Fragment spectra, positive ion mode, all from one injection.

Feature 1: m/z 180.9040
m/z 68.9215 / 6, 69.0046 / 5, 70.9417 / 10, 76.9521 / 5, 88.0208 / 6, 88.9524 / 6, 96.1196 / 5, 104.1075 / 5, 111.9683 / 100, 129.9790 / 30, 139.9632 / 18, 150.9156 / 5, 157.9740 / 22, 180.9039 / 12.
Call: Likely inorganic or metal-containing ion. (p = 0.65). RT 773 s.

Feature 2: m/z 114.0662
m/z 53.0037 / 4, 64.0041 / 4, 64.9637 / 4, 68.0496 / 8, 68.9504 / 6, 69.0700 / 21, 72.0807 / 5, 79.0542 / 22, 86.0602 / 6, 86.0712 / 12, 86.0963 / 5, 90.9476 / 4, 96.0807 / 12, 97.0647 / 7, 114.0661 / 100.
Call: Tentative composition C4H8N3O+. The call may need more than this one scan. RT 777 s.

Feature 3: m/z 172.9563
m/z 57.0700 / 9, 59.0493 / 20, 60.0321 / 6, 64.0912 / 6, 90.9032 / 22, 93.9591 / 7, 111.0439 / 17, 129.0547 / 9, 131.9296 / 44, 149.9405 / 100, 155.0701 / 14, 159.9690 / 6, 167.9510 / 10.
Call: Likely inorganic or metal-containing ion. (p = 0.80). RT 779 s.

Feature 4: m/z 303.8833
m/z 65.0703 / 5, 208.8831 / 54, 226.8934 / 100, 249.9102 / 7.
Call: Likely inorganic or metal-containing ion. (p = 0.65). RT 782 s.

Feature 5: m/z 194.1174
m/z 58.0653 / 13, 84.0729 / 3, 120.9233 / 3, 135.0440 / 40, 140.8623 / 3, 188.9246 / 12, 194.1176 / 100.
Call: Tentatively (4-carboxyphenyl)methyl-trimethylazanium, C[N+](C)(C)Cc1ccc(C(=O)O)cc1 (C11H16NO2, [M]+). (p = 0.65). RT 791 s.
Ranked candidates for C11H16NO2 [M]+: 0.65 (4-carboxyphenyl)methyl-trimethylazanium, C[N+](C)(C)Cc1ccc(C(=O)O)cc1 | 0.03 (3-carboxyphenyl)methyl-trimethylazanium, C[N+](C)(C)Cc1cccc(C(=O)O)c1 | 0.32 not listed
Fragment ions: 58.0653: C3H8N+ | 135.0440: C8H7O2+ | 194.1176: C11H16NO2+ (precursor)

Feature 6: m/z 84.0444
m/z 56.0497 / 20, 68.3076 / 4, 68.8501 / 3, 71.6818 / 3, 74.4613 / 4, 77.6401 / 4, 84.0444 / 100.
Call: Likely formula C4H5NO ([M+H]+, ion C4H6NO+). This scan alone may not settle the call. (p = 0.84). RT 791 s.
Ranked candidates for C4H5NO [M+H]+: 0.07 3-methylideneazetidin-2-one, C=C1CNC1=O | 0.04 allyl isocyanate, C=CCN=C=O | 0.03 3-ethenylaziridin-2-one, C=CC1NC1=O | 0.86 not listed
Fragment ions: 56.0497: C3H6N+ | 84.0444: C4H6NO+ (precursor)

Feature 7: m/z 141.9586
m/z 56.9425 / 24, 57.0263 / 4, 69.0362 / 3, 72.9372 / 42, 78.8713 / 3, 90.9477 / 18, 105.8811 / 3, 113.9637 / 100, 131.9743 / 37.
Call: Likely inorganic or metal-containing ion. (p = 0.80). RT 792 s.

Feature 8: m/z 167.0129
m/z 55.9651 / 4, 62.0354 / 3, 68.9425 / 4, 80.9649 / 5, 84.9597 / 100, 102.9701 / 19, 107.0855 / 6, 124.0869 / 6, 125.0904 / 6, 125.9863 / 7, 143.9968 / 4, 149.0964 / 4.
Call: Probably not a sample metabolite as such: calcium adduct ion, CaC5H7N2O2+. This scan alone may not settle the call. (p = 0.87). RT 792 s.

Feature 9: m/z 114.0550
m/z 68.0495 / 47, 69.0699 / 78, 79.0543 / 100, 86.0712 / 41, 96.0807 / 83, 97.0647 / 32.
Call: Likely formula C5H7NO2 ([M+H]+, ion C5H8NO2+). RT 799 s.

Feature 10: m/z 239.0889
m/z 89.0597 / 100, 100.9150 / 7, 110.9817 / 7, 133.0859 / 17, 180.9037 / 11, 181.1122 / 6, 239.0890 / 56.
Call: Tentatively Lactone G (AA-DEG), O=C1CCCCC(=O)OCCOCCO1 (C10H16O5, [M+Na]+). Another ion of the same compound would help confirm this. (p = 0.58). RT 803 s.
Fragment ions: 89.0597: C4H9O2+ | 133.0859: C6H13O3+ | 239.0890: C10H16NaO5+ (precursor)

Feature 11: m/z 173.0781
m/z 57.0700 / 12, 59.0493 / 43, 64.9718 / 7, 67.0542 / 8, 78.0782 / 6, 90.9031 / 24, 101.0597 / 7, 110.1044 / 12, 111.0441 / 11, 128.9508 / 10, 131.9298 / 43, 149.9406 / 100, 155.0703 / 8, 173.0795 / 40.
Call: Fragments with one fitting formula: 101.0597 C5H9O2+, 59.0493 C3H7O+, 57.0700 C4H9+. No confident formula. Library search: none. RT 805 s.

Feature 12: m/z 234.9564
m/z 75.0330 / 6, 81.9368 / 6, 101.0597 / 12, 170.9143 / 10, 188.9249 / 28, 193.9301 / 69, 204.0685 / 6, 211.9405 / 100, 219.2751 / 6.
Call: Likely inorganic or metal-containing ion. (p = 0.80). RT 807 s.

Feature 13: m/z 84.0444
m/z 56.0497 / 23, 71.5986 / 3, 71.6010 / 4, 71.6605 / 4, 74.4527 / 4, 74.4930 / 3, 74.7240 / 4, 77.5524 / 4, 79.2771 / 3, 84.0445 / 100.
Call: Composition C4H6NO+; not identified further. May be an in-source fragment. RT 810 s.

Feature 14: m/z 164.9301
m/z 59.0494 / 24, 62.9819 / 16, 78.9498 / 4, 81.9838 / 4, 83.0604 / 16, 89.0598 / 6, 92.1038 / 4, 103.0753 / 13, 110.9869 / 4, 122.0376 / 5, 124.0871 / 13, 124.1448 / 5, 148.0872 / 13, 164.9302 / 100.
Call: No confident formula. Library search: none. RT 815 s.

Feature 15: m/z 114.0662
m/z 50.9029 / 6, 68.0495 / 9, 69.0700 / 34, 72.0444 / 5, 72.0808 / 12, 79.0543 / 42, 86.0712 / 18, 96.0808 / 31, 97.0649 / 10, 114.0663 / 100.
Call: Likely formula C4H7N3O ([M+H]+, ion C4H8N3O+). RT 815 s.

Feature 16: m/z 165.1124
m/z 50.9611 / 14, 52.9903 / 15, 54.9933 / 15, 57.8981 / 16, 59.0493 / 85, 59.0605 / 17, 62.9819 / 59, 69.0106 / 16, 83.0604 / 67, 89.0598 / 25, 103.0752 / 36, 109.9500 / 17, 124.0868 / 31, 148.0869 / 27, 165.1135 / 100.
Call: Composition C7H17O4+; not identified further. RT 817 s.

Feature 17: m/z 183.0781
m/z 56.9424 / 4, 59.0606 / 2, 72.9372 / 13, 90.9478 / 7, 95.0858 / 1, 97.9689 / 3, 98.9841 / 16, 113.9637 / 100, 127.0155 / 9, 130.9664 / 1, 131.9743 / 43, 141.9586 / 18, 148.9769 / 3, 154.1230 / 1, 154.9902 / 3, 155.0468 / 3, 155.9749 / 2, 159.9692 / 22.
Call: Tentative composition C6H16O4P+. Much of the strong signal is not assigned to this ion. RT 824 s.

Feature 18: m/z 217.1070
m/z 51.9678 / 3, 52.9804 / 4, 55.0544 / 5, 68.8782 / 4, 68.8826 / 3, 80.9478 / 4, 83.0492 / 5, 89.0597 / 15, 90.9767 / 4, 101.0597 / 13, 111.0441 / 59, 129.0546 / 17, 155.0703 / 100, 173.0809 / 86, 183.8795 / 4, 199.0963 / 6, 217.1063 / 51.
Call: [M+H]+ of C10H16O5; a weak lead is Lactone G (AA-DEG), O=C1CCCCC(=O)OCCOCCO1 or something close to it. (p = 0.61). RT 828 s.
Ranked candidates for C10H16O5 [M+H]+: 0.33 Lactone G (AA-DEG), O=C1CCCCC(=O)OCCOCCO1 | 0.67 not listed
Fragment ions: 55.0544: C4H7+ | 83.0492: C5H7O+ | 89.0597: C4H9O2+ | 101.0597: C5H9O2+ | 111.0441: C6H7O2+ | 129.0546: C6H9O3+ | 155.0703: C8H11O3+ | 173.0809: C8H13O4+ | 199.0963: C10H15O4+ | 217.1063: C10H17O5+ (precursor)

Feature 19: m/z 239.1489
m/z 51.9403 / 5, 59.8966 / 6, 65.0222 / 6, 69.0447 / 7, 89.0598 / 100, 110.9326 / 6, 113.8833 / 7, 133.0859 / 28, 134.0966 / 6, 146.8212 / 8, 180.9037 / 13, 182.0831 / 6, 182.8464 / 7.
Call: Likely pentaethylene glycol, OCCOCCOCCOCCOCCO (C10H22O6, [M+H]+). (p = 0.77). RT 832 s.
Ranked candidates for C10H22O6 [M+H]+: 0.77 pentaethylene glycol, OCCOCCOCCOCCOCCO | 0.23 not listed
Fragment ions: 89.0598: C4H9O2+ from *CCOCCO | 133.0859: C6H13O3+ from *CCOCCOCCO

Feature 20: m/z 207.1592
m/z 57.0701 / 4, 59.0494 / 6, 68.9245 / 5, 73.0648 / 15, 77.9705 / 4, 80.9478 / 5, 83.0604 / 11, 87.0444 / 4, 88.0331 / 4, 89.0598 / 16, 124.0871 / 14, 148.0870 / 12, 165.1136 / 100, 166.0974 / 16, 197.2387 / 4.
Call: Likely formula C10H22O4 ([M+H]+, ion C10H23O4+). RT 835 s.

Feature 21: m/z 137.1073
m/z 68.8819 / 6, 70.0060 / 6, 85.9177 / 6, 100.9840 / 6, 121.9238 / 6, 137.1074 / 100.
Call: Likely formula C8H12N2 ([M+H]+, ion C8H13N2+). RT 835 s.

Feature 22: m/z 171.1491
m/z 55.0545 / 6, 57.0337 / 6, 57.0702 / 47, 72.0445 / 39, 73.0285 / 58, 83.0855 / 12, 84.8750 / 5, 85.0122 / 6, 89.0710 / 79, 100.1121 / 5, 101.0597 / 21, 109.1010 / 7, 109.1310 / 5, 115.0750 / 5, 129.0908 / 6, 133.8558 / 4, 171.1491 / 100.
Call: Likely formula C9H18N2O ([M+H]+, ion C9H19N2O+). (p = 0.89). RT 844 s.
Ranked candidates for C9H18N2O [M+H]+: 0.14 3-Cyclohexyl-1,1-dimethylurea, CN(C)C(=O)NC1CCCCC1 | 0.86 not listed
Fragment ions: 55.0545: C4H7+ | 57.0337: C3H5O+ | 57.0702: C4H9+ | 72.0445: C3H6NO+ | 83.0855: C6H11+ | 89.0710: C3H9N2O+ | 100.1121: C6H14N+ | 109.1010: C8H13+ | 171.1491: C9H19N2O+ (precursor)

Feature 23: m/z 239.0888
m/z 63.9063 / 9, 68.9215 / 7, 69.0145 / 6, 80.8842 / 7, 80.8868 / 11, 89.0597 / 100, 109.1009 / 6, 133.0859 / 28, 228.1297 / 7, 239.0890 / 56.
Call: Tentative composition C10H16NaO5+. The call may need more than this one scan. (p = 0.64). RT 852 s.
Fragment ions: 89.0597: C4H9O2+ | 109.1009: C8H13+ | 133.0859: C6H13O3+ | 239.0890: C10H16NaO5+ (precursor)

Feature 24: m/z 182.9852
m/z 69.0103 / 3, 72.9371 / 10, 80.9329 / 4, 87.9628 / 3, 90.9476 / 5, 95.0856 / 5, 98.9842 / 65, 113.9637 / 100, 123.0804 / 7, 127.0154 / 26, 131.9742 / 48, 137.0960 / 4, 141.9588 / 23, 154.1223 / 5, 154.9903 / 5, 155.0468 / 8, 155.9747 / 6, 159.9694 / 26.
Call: Likely inorganic or metal-containing ion. (p = 0.80). RT 852 s.

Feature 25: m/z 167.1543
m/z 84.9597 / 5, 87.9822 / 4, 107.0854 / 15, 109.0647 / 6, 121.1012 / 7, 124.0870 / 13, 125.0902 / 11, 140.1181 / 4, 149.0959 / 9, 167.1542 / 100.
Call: Tentative composition C10H19N2+. RT 853 s.

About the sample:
Organism or sample type: Komagataella phaffii
Mass spectrometer: Q Exactive HF
Sample: method: HILIC BEH Amide, positive mode, Q Exactive HF, ddMS2
Data set: Komagataella phaffii metabolites BEH Amide 10mM HCOONH4 17min
Repository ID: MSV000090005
